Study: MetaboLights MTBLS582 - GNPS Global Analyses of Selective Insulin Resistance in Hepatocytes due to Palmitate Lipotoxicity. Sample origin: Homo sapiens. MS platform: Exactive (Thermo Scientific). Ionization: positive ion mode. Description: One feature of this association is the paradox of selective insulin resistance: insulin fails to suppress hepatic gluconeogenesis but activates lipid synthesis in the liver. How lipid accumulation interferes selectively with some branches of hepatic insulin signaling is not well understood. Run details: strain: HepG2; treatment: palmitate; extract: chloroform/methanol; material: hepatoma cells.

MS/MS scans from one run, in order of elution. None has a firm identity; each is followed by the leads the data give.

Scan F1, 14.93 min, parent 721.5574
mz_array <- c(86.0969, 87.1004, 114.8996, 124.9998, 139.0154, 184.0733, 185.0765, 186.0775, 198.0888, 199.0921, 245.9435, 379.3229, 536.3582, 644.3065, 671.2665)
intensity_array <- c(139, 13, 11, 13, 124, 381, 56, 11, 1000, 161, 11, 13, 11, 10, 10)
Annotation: A weak lead: PC 31:0, C39H78NO8P, [M+H]+. What was isolated is the M+1 isotope of that ion. (p = 0.56)

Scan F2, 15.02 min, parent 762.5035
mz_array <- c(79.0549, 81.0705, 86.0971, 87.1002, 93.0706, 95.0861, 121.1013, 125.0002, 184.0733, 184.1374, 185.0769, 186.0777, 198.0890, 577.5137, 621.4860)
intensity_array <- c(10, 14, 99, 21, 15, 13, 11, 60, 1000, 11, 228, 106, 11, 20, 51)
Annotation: Tentative composition C41H74NNaO8P+. (p = 0.78).
Peaks: 86.0971 C5H12N+ | 621.4860 C39H66NaO4+

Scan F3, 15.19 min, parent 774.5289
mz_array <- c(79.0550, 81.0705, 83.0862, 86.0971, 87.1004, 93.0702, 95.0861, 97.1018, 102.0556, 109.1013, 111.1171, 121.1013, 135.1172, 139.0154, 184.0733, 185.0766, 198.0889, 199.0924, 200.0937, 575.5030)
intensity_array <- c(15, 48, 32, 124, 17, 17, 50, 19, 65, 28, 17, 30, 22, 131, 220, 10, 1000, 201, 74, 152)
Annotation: By mass alone: 102.0556 C4H8NO2+, 86.0971 C5H12N+. No formula scored well. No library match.

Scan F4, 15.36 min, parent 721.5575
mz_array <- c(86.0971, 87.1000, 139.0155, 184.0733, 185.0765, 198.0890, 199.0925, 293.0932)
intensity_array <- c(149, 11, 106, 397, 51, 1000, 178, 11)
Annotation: A weak lead: PC 31:0, C39H78NO8P, [M+H]+. What was isolated is the M+1 isotope of that ion. (p = 0.55)

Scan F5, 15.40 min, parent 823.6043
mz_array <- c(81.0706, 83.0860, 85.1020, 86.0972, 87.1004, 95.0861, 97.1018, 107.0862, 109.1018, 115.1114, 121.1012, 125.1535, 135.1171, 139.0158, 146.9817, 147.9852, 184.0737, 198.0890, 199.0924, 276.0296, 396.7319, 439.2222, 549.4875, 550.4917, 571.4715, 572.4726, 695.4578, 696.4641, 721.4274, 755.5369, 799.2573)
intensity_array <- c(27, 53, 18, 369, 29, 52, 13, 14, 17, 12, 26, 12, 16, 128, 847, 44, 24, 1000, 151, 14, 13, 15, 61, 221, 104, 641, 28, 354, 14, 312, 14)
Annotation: Tentative composition C47H85NO8P+.

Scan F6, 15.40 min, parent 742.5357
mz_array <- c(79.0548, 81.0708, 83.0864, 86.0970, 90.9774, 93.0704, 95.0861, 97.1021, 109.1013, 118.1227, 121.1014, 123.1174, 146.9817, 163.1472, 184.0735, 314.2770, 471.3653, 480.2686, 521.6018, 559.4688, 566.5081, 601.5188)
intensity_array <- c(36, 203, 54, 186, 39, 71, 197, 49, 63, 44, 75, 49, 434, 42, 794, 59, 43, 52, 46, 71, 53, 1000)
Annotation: Tentative composition C41H77NO8P+.

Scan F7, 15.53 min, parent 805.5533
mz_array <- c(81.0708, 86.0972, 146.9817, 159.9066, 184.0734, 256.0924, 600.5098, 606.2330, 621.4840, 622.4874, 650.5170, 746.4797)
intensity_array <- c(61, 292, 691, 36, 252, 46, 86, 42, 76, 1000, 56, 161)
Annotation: By mass alone: 86.0972 C5H12N+, 81.0708 C6H9+. No formula scored well. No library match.

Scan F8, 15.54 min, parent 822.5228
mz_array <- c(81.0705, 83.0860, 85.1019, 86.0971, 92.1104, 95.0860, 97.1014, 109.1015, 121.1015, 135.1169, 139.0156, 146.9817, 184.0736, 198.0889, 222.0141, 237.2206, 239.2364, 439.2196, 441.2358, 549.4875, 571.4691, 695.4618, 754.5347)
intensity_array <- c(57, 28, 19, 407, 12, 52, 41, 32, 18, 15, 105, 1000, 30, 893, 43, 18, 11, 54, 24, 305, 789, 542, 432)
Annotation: By mass alone: 95.0860 C7H11+, 86.0971 C5H12N+, 81.0705 C6H9+. No formula scored well. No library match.
